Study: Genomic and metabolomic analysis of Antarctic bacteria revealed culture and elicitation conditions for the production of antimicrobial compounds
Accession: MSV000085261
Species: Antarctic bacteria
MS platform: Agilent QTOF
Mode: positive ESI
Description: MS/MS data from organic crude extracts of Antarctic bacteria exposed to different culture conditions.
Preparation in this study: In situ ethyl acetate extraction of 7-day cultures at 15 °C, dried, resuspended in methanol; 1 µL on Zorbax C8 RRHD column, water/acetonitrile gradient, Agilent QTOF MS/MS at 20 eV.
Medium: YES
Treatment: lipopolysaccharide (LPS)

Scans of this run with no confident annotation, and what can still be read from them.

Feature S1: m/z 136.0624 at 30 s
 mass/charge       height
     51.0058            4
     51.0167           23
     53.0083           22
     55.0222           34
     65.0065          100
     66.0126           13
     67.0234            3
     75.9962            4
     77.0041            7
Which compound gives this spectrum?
Ion formula probably C5H6N5+. A better scan would help confirm this. Some main peaks are unassigned, so the spectrum may be mixed.

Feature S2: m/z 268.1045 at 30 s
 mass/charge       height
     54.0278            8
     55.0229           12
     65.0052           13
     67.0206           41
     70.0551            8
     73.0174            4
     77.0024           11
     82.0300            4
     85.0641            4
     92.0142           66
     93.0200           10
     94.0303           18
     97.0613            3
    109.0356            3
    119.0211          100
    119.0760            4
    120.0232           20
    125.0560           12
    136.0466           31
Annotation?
[M+H]+ of C10H13N5O4; best candidate, uncertain: Adenosine, Nc1ncnc2c1ncn2C1OC(CO)C(O)C1O. A better scan would help confirm this. Confidence 0.70.
Peaks: 82.0300 C4H4NO+; 85.0641 C5H9O+; 125.0560 C2H9N2O4+
Ranked candidates for C10H13N5O4 [M+H]+: Adenosine, Nc1ncnc2c1ncn2C1OC(CO)C(O)C1O: 0.70; something else: 0.30

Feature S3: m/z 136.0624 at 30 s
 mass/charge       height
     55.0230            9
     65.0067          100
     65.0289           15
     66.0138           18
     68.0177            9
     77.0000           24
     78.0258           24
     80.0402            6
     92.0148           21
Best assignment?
Ion formula probably C5H6N5+. A better scan would help confirm this. Some main peaks are unassigned, so the spectrum may be mixed.

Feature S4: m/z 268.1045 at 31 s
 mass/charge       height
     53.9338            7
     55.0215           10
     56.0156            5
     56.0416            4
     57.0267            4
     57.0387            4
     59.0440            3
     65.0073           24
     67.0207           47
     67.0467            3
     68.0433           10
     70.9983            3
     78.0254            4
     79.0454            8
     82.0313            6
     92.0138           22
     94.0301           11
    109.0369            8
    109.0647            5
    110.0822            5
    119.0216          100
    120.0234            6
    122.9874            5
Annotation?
Likely formula C10H13N5O4 ([M+H]+, ion C10H14N5O4+). A better scan would help confirm this. Confidence 0.75.
Peaks: 109.0647 C7H9O+

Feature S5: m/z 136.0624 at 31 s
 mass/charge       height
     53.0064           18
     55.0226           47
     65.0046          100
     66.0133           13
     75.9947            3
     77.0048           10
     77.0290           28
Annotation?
Ion formula probably C5H6N5+. A better scan would help confirm this. Some main peaks are unassigned, so the spectrum may be mixed.

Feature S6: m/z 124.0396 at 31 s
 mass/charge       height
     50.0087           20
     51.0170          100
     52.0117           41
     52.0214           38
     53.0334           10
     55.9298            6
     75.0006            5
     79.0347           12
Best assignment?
Composition C6H6NO2+; not identified further. A better scan would help confirm this. Some main peaks are unassigned, so the spectrum may be mixed.

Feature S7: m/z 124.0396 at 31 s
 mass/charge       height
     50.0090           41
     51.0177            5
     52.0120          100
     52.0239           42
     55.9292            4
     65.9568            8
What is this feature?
Composition C6H6NO2+; not identified further. A better scan would help confirm this. Some main peaks are unassigned, so the spectrum may be mixed.

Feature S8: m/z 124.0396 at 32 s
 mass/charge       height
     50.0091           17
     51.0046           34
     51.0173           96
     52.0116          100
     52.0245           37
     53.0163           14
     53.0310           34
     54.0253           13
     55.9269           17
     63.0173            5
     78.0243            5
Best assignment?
Composition C6H6NO2+; not identified further. A better scan would help confirm this. Some main peaks are unassigned, so the spectrum may be mixed.

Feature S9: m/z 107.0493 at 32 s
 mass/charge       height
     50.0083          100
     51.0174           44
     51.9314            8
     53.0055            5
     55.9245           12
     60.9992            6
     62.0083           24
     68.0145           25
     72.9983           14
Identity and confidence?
Ion formula probably C7H7O+. Some main peaks are unassigned, so the spectrum may be mixed.

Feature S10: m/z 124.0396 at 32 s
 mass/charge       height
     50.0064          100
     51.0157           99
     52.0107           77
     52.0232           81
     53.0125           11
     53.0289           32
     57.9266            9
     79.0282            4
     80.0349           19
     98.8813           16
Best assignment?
Composition C6H6NO2+; not identified further. A better scan would help confirm this. Some main peaks are unassigned, so the spectrum may be mixed.

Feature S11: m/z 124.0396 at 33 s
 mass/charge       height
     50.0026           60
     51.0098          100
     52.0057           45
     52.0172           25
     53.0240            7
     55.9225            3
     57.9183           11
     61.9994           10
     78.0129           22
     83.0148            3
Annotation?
Tentatively Picolinic acid, O=C(O)c1ccccn1 or a related isomer (C6H5NO2, [M+H]+). Likely class: Pyridines and derivatives. A better scan would help confirm this. Confidence 0.56.
Peaks: 50.0026 C3N+ loss of C3H6O2; 52.0172 C3H2N+ loss of C3H4O2
Ranked candidates for C6H5NO2 [M+H]+: Picolinic acid, O=C(O)c1ccccn1: 0.43; nicotinic acid, O=C(O)c1cccnc1: 0.12; Nitrobenzene, O=[N+]([O-])c1ccccc1: 0.04; something else: 0.41

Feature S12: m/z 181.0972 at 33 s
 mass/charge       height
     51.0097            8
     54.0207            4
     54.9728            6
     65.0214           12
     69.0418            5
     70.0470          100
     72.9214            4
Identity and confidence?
Ion formula probably C9H13N2O2+. A better scan would help confirm this. Some main peaks are unassigned, so the spectrum may be mixed.

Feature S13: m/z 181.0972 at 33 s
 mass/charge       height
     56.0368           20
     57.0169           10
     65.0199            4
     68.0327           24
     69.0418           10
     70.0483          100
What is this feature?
Ion formula probably C9H13N2O2+. A better scan would help confirm this. Some main peaks are unassigned, so the spectrum may be mixed.

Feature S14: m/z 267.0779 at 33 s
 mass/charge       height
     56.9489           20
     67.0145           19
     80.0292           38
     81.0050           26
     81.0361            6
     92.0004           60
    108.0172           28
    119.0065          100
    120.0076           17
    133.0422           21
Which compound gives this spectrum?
Ion formula probably C15H11N2O3+. A better scan would help confirm this. Some main peaks are unassigned, so the spectrum may be mixed.

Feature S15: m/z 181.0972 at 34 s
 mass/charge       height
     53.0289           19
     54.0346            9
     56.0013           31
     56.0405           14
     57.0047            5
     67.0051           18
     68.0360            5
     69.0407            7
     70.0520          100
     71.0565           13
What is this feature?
Ion formula probably C9H13N2O2+. A better scan would help confirm this. Confidence 0.81.
